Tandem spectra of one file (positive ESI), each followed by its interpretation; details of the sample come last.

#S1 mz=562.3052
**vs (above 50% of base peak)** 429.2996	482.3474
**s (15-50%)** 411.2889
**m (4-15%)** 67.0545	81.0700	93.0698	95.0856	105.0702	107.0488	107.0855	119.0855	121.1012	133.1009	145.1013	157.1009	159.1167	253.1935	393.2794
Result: Best ion formula, uncertain: C27H48NO9S+. Elutes at 336 s.
Annotated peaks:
- 67.0545 = C5H7+
- 81.0700 = C6H9+
- 93.0698 = C7H9+
- 95.0856 = C7H11+
- 105.0702 = C8H9+
- 107.0488 = C7H7O+
- 107.0855 = C8H11+
- 119.0855 = C9H11+
- 121.1012 = C9H13+
- 133.1009 = C10H13+
- 145.1013 = C11H13+
- 157.1009 = C12H13+
- 159.1167 = C12H15+
- 482.3474 = C27H48NO6+ (SO3 lost)

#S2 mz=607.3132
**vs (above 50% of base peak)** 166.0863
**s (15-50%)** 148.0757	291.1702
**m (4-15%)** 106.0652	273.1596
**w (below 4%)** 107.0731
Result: Best ion formula, uncertain: C33H43N4O7+. Class: Tetrapyrroles and derivatives. Elutes at 337 s.
Annotated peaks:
- 106.0652 = C7H8N+
- 148.0757 = C9H10NO+
- 166.0863 = C9H12NO2+
- 273.1596 = C16H21N2O2+
- 291.1702 = C16H23N2O3+

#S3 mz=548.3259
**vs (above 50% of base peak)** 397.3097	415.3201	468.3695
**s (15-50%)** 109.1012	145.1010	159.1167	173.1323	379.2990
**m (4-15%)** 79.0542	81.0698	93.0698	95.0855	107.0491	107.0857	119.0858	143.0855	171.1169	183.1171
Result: Ion formula C27H50NO8S+; adduct and structure open. Elutes at 338 s.
Annotated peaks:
- 79.0542 = C6H7+
- 81.0698 = C6H9+
- 93.0698 = C7H9+
- 95.0855 = C7H11+
- 107.0491 = C7H7O+
- 107.0857 = C8H11+
- 109.1012 = C8H13+
- 119.0858 = C9H11+
- 143.0855 = C11H11+
- 145.1010 = C11H13+
- 159.1167 = C12H15+
- 171.1169 = C13H15+
- 173.1323 = C13H17+
- 183.1171 = C14H15+
- 468.3695 = C27H50NO5+ (SO3 lost)

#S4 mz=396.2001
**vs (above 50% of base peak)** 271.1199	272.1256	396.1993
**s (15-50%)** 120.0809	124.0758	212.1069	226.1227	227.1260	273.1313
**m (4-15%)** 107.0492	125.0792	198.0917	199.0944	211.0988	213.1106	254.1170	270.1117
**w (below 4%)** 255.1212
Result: Low-mass fragments fit 124.0758 C7H10NO+, 120.0809 C8H10N+, 107.0492 C7H7O+. Commonly read as 120.0809 (phenylalanine immonium), though other structures fit. Elutes at 341 s.

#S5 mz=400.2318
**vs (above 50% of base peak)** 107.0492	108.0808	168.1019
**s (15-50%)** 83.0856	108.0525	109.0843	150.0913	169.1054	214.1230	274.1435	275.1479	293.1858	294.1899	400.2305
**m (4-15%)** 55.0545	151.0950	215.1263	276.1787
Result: Low-mass fragments fit 150.0913 C9H12NO+, 108.0808 C7H10N+, 107.0492 C7H7O+, 83.0856 C6H11+, 55.0545 C4H7+. Elutes at 342 s.

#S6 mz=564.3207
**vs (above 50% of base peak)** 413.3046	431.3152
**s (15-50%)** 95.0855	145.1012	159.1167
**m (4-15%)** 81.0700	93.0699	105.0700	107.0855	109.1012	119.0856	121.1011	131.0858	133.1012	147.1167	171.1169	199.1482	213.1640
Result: Ion C27H50NO9S+, likely [M+NH4]+ of C27H46O9S; structure open. Elutes at 343 s.

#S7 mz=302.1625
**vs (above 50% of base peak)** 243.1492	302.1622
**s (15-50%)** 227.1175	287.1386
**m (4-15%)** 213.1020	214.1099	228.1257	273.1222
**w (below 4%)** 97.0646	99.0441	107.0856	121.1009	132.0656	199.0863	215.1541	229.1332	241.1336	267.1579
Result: Low-mass fragments fit 107.0856 C8H11+, 99.0441 C5H7O2+, 97.0646 C6H9O+. Elutes at 343 s.

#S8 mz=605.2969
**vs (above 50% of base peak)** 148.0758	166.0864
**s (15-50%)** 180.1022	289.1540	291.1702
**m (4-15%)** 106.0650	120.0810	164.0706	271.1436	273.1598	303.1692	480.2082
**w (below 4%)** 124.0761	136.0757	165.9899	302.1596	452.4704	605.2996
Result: Ion C33H41N4O7+, likely [M+H]+ of C33H40N4O7; structure open. Elutes at 344 s.
Annotated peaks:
- 106.0650 = C7H8N+
- 120.0810 = C8H10N+
- 148.0758 = C9H10NO+
- 164.0706 = C9H10NO2+
- 166.0864 = C9H12NO2+
- 180.1022 = C10H14NO2+
- 271.1436 = C16H19N2O2+
- 273.1598 = C16H21N2O2+
- 289.1540 = C16H21N2O3+
- 291.1702 = C16H23N2O3+
- 303.1692 = C17H23N2O3+
- 605.2996 = C33H41N4O7+ precursor

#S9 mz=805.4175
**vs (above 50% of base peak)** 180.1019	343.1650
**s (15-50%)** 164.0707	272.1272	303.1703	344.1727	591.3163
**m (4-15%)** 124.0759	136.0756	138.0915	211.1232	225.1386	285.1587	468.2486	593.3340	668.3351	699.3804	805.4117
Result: Low-mass fragments fit 138.0915 C8H12NO+, 136.0756 C8H10NO+, 124.0759 C7H10NO+. Elutes at 345 s.

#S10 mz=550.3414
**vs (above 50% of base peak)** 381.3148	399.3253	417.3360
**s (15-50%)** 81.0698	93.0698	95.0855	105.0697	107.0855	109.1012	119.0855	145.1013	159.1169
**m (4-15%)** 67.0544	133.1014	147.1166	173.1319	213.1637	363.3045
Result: Ion formula C27H52NO8S+; adduct and structure open. Elutes at 350 s.

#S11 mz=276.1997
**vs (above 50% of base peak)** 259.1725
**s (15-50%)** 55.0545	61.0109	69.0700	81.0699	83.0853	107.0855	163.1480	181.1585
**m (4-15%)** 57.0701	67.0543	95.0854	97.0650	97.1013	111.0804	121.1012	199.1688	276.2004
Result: Neutral losses: NH3 to 259.1725. Tentative formulas, best first: C14H30NO2S+ (100% of fragment height). The first would be C14H29NO2S as [M+H]+. If C14H30NO2S+: main product ions: 259.1725 C14H27O2S+, 199.1688 C12H23O2+, 181.1585 C12H21O+, 163.1480 C12H19+, 121.1012 C9H13+, 111.0804 C7H11O+, 107.0855 C8H11+, 97.1013 C7H13+, 97.0650 C6H9O+, 95.0854 C7H11+, 83.0853 C6H11+, 81.0699 C6H9+, 69.0700 C5H9+, 67.0543 C5H7+, 61.0109 C2H5S+, 57.0701 C4H9+, 55.0545 C4H7+. Elutes at 350 s.

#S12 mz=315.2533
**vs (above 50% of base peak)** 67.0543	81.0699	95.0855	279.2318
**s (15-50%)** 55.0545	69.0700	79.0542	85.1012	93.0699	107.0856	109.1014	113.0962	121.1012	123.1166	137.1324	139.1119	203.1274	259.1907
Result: A weak lead: FA 18:1;O2, C18H34O4, [M+H]+. Elutes at 351 s.
Annotated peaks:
- 55.0545 = C4H7+
- 67.0543 = C5H7+
- 69.0700 = C5H9+
- 79.0542 = C6H7+
- 81.0699 = C6H9+
- 85.1012 = C6H13+
- 93.0699 = C7H9+
- 95.0855 = C7H11+
- 107.0856 = C8H11+
- 109.1014 = C8H13+
- 113.0962 = C7H13O+
- 121.1012 = C9H13+
- 123.1166 = C9H15+
- 137.1324 = C10H17+
- 139.1119 = C9H15O+
- 203.1274 = C10H19O4+
- 259.1907 = C14H27O4+ (C4H8 lost)
- 279.2318 = C18H31O2+ (2 H2O lost)

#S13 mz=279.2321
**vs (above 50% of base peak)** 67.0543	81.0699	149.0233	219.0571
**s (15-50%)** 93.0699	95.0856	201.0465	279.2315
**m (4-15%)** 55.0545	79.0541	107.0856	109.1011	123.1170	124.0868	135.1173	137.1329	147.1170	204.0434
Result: Ion formula C18H31O2+; adduct and structure open. Elutes at 351 s.

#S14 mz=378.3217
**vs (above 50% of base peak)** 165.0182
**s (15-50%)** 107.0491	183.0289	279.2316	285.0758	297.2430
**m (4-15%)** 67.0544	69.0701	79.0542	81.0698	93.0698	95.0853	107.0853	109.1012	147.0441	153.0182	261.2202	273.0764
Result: Low-mass fragments fit 109.1012 C8H13+, 107.0491 C7H7O+, 95.0853 C7H11+, 93.0698 C7H9+, 81.0698 C6H9+, 79.0542 C6H7+, 67.0544 C5H7+. Elutes at 353 s.

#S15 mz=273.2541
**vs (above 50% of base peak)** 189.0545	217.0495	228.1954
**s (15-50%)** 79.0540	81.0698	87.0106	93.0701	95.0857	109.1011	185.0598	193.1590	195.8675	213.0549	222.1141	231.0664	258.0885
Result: Neutral losses: C2H7N to 228.1954. Low-mass fragments fit 109.1011 C8H13+, 95.0857 C7H11+, 81.0698 C6H9+. Elutes at 363 s.

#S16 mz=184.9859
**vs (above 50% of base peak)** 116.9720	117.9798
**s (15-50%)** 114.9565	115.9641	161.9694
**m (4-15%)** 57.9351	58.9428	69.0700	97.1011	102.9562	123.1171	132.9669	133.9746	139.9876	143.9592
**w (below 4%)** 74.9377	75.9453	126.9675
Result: Reads as inorganic or metal-containing ion. Elutes at 363 s.

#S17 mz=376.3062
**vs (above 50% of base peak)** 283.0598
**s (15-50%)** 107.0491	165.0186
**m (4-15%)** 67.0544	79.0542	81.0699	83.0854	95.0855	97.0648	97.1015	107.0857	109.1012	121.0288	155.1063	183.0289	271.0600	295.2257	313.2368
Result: Best ion formula, uncertain: C20H42NO5+. The call may need more than this one scan. Some main peaks are unassigned, so the spectrum may be mixed. Elutes at 367 s.

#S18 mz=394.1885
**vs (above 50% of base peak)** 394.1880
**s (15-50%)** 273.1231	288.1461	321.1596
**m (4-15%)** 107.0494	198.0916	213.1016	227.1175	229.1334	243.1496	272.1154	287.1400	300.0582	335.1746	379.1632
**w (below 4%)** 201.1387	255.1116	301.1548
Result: Reads as metal adduct ion. Elutes at 370 s.

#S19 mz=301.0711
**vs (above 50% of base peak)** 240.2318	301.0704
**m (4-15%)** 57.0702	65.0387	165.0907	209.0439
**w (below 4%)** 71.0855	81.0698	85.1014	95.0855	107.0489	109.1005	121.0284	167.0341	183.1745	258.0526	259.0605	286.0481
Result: Ion formula C16H13O6+; adduct and structure open. Elutes at 370 s.

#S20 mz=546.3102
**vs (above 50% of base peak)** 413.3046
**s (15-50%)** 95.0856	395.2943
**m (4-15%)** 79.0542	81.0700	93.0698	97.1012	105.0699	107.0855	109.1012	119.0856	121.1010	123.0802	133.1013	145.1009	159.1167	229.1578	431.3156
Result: Ion C27H48NO8S+, likely [M+NH4]+ of C27H44O8S; structure open. Elutes at 375 s.

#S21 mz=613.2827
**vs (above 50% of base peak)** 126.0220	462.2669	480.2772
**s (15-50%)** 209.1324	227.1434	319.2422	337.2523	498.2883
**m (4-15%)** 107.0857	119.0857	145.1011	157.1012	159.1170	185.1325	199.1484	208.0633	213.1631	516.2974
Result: Ion formula C26H49N2O10S2+; adduct and structure open. Elutes at 375 s.
Annotated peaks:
- 107.0857 = C8H11+
- 119.0857 = C9H11+
- 126.0220 = C2H8NO3S+
- 145.1011 = C11H13+
- 157.1012 = C12H13+
- 159.1170 = C12H15+
- 185.1325 = C14H17+
- 199.1484 = C15H19+
- 208.0633 = C7H14NO4S+
- 213.1631 = C16H21+
- 227.1434 = C16H19O+
- 516.2974 = C26H46NO7S+ (H3NO3S lost)

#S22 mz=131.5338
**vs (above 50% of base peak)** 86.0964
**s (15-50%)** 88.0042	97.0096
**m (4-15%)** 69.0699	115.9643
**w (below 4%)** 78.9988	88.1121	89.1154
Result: Unknown. Elutes at 380 s.

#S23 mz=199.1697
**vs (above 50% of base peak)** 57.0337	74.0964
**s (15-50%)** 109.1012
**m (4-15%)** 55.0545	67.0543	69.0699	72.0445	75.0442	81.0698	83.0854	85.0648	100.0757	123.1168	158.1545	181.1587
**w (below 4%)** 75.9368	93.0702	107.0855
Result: Ion C12H23O2+, likely [M+H]+ of C12H22O2; structure open. Elutes at 380 s.
Annotated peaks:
- 55.0545 = C4H7+
- 57.0337 = C3H5O+
- 67.0543 = C5H7+
- 69.0699 = C5H9+
- 75.0442 = C3H7O2+
- 81.0698 = C6H9+
- 83.0854 = C6H11+
- 85.0648 = C5H9O+
- 109.1012 = C8H13+ (C4H10O2 lost)
- 123.1168 = C9H15+ (C3H8O2 lost)
- 181.1587 = C12H21O+ (H2O lost)

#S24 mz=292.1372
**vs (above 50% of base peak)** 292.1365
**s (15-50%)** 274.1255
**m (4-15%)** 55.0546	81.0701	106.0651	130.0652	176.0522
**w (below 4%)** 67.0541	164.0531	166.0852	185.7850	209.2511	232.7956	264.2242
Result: Ion C16H22NO2S+, likely [M+H]+ of C16H21NO2S; structure open. Elutes at 381 s.
Annotated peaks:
- 55.0546 = C4H7+
- 67.0541 = C5H7+
- 81.0701 = C6H9+
- 106.0651 = C7H8N+
- 130.0652 = C9H8N+
- 164.0531 = C9H10NS+
- 176.0522 = C10H10NS+
- 274.1255 = C16H20NOS+ (H2O lost)
- 292.1365 = C16H22NO2S+ precursor

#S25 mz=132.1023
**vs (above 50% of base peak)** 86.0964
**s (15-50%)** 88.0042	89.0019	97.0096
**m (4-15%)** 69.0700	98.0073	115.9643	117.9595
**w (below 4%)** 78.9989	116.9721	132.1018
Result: Ion C6H14NO2+, likely [M+H]+ of C6H13NO2; structure open. Some main peaks are unassigned, so the spectrum may be mixed. Elutes at 383 s.

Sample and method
Organism: Mus musculus
Mass spectrometer: Q Exactive
Preparation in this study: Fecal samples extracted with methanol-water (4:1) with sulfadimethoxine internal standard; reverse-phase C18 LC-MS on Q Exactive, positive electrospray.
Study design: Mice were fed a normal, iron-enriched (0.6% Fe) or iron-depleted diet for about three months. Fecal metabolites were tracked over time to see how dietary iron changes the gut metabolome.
Time: day 61
Health: healthy
Extract: methanol-water (4:1)
Material: feces
Method: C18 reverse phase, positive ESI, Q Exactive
Treatment: normal chow diet (control)
Dataset: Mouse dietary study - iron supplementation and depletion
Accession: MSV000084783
